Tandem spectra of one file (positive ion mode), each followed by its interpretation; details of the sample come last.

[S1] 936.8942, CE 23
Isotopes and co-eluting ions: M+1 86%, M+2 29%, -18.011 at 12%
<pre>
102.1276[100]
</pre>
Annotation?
Composition C59H118NO6+; not identified further. Class: Glycerolipids. A better scan would help confirm this. RT = 12.5 min

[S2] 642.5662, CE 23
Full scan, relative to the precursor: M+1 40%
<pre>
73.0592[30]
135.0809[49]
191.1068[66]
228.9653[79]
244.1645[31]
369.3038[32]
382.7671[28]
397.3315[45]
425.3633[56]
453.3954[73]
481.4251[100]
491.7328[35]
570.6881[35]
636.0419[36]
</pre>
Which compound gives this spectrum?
Tentative composition C38H76NO6+. RT = 12.5 min

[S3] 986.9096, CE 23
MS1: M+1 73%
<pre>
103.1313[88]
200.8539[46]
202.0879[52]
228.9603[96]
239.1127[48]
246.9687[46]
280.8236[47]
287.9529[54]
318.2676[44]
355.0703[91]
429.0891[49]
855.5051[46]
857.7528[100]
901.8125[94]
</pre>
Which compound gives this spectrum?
Tentative composition C63H120NO6+. Much of the strong signal is not assigned to this ion. RT = 12.5 min

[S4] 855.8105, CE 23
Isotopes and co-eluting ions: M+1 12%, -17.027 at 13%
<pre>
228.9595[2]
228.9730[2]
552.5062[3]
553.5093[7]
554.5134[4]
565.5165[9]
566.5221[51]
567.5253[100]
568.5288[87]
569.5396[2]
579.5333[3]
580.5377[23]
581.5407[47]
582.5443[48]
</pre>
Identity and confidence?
Tentative composition C52H107N2O6+. This ion alone may not settle the call. RT = 12.6 min

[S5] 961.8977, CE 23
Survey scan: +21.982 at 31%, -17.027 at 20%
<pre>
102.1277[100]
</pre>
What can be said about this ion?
Tentative composition C61H118NO6+. Class: Glycerolipids. The selected precursor is its M+1 isotope peak. RT = 12.6 min

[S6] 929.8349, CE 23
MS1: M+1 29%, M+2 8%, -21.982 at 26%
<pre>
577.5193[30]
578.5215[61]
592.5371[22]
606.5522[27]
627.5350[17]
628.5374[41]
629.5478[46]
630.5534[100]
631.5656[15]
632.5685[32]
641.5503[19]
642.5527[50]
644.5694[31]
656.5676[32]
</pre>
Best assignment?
Composition C59H110NO6+; not identified further. The selected precursor is its M+1 isotope peak. RT = 12.6 min

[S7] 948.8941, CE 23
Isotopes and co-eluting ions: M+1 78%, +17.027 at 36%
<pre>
102.1277[100]
105.0910[5] [C5H13O2+]
133.1673[5]
228.9659[13]
636.7979[6]
873.7477[6]
888.8092[10]
</pre>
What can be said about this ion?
Tentative composition C60H118NO6+. A better scan would help confirm this. RT = 12.6 min

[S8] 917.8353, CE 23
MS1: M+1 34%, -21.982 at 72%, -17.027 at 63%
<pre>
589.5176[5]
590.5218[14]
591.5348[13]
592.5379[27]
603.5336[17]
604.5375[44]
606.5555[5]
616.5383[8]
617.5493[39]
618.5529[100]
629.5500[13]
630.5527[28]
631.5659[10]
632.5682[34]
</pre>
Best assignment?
Composition C58H110NO6+; not identified further. The selected precursor is its M+1 isotope peak. RT = 12.6 min

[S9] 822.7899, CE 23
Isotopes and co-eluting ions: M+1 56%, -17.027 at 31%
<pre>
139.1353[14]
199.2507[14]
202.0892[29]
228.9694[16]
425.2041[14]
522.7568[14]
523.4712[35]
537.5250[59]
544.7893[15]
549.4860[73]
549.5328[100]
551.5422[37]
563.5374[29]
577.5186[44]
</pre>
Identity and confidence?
Composition C52H104NO5+; not identified further. RT = 12.6 min

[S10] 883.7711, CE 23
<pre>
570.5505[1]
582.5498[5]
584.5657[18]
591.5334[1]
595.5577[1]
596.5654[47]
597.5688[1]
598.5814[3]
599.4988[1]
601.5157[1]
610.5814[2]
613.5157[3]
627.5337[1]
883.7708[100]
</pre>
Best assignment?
Tentative composition C55H104NaO6+. The spectrum may be mixed. RT = 12.6 min

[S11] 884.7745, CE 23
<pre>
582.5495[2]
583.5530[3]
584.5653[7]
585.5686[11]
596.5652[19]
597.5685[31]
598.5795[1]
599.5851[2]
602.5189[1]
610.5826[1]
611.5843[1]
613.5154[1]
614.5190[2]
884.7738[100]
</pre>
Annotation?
Composition C55H104NaO6+; not identified further. The selected precursor is its M+1 isotope peak. The spectrum may be mixed. RT = 12.6 min

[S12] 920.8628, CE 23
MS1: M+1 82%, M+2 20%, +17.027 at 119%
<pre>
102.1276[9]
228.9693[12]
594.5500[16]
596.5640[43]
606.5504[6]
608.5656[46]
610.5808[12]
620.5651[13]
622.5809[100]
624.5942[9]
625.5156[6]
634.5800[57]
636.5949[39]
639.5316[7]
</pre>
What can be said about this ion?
Tentative composition C58H114NO6+. RT = 12.6 min

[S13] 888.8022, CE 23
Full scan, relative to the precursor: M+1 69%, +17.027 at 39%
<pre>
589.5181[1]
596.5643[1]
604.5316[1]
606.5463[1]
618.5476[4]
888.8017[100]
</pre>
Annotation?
Composition C56H106NO6+; not identified further. A better scan would help confirm this. RT = 12.6 min

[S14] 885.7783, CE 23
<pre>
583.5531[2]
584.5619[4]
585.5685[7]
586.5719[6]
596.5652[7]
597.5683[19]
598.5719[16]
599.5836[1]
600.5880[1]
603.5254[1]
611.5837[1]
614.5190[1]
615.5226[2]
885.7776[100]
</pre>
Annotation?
Tentative composition C55H104NaO6+. The selected precursor is its M+2 isotope peak. The spectrum may be mixed. RT = 12.6 min

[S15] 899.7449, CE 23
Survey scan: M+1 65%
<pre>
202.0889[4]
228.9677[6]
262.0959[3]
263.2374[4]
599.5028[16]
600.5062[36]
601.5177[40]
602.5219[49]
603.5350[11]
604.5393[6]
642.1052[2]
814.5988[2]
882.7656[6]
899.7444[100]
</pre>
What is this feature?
Composition C55H104KO6+; not identified further. This ion alone may not settle the call. RT = 12.6 min

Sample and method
Source: Homo sapiens
Instrument: Thermo Orbitrap Exploris 240
Sample: material: cultured fibroblast cells; strain: HFF-hTERT fibroblasts; time: 72 hours post infection; treatment: HCMV infection (TB40/E-GFP); chromatography: Reversed phase; Phenomenex Kinetex C18 (100 x 2.1mm,2.6um)
Data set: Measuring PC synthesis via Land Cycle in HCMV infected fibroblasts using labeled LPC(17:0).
